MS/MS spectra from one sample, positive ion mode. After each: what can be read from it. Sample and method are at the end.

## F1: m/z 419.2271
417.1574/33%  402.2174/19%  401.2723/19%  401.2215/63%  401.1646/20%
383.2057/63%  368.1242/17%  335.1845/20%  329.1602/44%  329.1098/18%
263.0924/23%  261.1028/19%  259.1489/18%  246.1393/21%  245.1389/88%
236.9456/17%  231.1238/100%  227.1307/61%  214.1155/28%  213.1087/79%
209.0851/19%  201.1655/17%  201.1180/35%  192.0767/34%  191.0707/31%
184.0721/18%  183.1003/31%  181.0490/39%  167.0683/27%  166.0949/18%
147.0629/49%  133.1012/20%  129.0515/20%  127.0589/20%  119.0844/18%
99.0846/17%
Ion formula probably C20H35O9+. A better scan would help confirm this. Eluted at 4.1 min.

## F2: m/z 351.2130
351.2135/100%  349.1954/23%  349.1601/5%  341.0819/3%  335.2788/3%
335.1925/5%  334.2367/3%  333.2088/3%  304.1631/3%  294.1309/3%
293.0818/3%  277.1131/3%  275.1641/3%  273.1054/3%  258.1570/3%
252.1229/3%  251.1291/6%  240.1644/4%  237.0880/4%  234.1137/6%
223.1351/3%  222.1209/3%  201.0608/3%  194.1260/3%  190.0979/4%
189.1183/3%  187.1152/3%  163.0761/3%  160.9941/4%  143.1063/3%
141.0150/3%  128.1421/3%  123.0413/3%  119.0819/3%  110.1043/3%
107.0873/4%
Ion formula probably C18H32NaO5+. This ion alone may not settle the call. Eluted at 4.0 min.

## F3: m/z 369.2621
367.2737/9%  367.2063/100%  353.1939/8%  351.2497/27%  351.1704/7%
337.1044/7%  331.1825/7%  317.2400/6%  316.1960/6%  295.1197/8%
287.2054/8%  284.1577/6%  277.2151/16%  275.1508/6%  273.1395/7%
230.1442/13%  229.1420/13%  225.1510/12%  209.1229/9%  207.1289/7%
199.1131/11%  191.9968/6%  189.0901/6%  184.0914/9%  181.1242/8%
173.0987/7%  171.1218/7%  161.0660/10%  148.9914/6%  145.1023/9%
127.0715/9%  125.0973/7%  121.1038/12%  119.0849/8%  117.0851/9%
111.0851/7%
Ion formula probably C21H37O5+. Some main peaks are unassigned, so the spectrum may be mixed. Eluted at 4.0 min.

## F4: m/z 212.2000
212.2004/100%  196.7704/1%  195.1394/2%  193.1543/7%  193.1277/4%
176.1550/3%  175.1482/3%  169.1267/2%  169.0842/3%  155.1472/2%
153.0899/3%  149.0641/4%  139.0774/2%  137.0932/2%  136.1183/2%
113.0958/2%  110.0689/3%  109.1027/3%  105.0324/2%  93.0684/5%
Ion formula probably C13H26NO+. A better scan would help confirm this. Eluted at 4.0 min.

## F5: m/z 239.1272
239.1301/6% [precursor]  164.0784/16%  163.0743/100% [C10H11O2+ (C3H8O2 lost)]  117.0885/15%  105.0318/9%
99.0769/2%
Ion C13H19O4+, likely [M+H]+ of C13H18O4; structure open. Likely class: Benzene and substituted derivatives. A better scan would help confirm this. Estimated probability 0.89. Eluted at 4.1 min.

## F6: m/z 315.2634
315.2625/22% [precursor]  213.2027/14%  212.1998/100% [C13H26NO+ (C4H9NO2 lost)]
Tentatively 2-[3-(decanoylamino)propyl-dimethylazaniumyl]acetate, CCCCCCCCCC(=O)NCCC[N+](C)(C)CC(=O)[O-] (C17H34N2O3, [M+H]+). Estimated probability 0.68. Eluted at 4.0 min.
Structure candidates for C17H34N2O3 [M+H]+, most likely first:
  0.68 2-[3-(decanoylamino)propyl-dimethylazaniumyl]acetate, CCCCCCCCCC(=O)NCCC[N+](C)(C)CC(=O)[O-]
  0.32 other

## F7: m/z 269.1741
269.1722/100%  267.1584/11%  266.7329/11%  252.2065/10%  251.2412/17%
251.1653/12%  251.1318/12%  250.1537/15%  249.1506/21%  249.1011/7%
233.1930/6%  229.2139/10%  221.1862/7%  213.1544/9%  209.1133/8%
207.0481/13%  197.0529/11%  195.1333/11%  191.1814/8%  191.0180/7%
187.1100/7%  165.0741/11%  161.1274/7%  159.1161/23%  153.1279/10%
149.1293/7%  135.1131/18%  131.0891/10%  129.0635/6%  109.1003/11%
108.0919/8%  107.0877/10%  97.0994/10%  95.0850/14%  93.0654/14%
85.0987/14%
Composition C15H25O4+; not identified further. Eluted at 4.0 min.

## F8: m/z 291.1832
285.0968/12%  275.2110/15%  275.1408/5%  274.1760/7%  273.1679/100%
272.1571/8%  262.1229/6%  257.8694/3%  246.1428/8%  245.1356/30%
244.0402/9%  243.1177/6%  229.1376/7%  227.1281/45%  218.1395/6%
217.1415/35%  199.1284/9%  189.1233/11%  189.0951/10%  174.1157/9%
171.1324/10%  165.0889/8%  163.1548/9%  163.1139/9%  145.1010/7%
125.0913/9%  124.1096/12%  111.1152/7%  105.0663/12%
Low-mass fragments fit 163.1548 C6H19N4O+, 145.1010 C11H13+. Eluted at 4.0 min.

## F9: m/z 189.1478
189.1475/40% [precursor]  171.1339/17%  144.1100/15%  143.1058/100% [C8H15O2+ (C2H6O lost)]  126.0991/27%
125.0944/24%  105.9376/7%  97.1016/19% [C7H13+ (C3H8O3 lost)]  83.0829/8%
Ion C10H21O3+, likely [M+H]+ of C10H20O3; structure open. Likely class: Fatty Acyls. A better scan would help confirm this. Estimated probability 0.92. Eluted at 4.0 min.

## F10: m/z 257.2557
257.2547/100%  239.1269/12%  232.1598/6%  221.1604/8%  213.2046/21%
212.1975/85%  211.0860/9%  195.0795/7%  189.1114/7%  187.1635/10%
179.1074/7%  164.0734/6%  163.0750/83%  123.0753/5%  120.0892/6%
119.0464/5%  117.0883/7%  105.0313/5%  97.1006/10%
Precursor loses C2H7N to 212.1975. Eluted at 4.1 min.

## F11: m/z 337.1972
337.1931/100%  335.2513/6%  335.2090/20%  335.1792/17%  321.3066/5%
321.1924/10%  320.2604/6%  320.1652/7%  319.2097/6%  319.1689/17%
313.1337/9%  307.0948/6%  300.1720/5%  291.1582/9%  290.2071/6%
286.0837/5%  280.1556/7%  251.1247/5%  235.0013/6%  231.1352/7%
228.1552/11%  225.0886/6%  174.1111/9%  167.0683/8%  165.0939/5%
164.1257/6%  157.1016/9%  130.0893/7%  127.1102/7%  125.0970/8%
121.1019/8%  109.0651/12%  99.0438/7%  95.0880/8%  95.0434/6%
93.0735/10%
Low-mass fragments fit 157.1016 C12H13+, 109.0651 C7H9O+. Eluted at 4.1 min.

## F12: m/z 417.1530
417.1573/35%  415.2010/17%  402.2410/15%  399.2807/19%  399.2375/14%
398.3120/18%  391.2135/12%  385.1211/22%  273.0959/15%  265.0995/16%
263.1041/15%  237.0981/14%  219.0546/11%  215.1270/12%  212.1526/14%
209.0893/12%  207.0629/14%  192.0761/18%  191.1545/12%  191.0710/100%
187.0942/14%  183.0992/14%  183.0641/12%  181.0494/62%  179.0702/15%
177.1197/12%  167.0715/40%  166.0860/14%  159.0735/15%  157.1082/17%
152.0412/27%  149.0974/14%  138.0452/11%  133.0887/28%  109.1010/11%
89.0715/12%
Low-mass fragments fit 109.1010 C8H13+, 89.0715 C3H9N2O+. Eluted at 4.0 min.

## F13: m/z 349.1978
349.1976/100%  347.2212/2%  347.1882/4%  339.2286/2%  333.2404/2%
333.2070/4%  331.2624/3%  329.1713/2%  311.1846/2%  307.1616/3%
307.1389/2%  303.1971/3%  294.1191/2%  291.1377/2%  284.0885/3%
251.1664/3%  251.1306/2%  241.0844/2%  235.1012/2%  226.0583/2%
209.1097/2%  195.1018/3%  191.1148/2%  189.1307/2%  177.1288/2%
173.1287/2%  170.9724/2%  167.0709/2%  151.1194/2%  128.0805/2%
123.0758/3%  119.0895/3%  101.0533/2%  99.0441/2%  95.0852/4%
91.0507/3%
Ion formula probably C20H29O5+. A better scan would help confirm this. Eluted at 4.1 min.

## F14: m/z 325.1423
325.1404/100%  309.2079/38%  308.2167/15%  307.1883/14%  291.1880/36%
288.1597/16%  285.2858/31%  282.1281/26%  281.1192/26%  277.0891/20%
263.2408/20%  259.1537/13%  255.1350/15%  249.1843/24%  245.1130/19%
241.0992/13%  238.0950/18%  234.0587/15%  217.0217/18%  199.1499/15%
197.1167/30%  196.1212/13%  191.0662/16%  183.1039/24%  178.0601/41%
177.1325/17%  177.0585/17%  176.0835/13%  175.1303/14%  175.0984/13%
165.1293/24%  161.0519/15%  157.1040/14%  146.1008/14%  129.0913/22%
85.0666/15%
Ion formula probably C20H21O4+. A better scan would help confirm this. Some main peaks are unassigned, so the spectrum may be mixed. Eluted at 4.0 min.

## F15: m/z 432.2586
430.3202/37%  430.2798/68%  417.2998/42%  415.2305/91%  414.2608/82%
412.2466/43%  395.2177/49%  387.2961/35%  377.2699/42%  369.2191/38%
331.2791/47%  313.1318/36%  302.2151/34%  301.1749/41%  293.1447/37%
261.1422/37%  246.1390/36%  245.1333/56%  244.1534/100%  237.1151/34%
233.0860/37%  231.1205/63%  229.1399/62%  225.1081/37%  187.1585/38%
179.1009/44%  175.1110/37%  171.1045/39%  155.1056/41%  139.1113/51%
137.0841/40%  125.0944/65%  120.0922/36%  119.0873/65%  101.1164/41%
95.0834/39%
Ion formula probably C21H38NO8+. Eluted at 4.0 min.

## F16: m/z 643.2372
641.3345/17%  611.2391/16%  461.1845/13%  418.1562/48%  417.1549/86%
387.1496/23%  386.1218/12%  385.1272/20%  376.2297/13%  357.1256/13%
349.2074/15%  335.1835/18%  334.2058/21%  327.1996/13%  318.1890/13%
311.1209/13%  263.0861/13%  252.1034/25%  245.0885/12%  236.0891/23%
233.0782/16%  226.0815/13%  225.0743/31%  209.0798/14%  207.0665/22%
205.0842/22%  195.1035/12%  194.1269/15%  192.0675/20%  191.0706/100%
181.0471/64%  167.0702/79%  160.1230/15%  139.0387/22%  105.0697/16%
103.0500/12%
Ion C33H39O13+, likely [M+H]+ of C33H38O13; structure open. Eluted at 4.0 min.

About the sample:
Mass spectrometer: maXis
Run type: blank
Dataset: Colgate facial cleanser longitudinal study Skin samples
Tags: Facial cleanser, skin, temporal
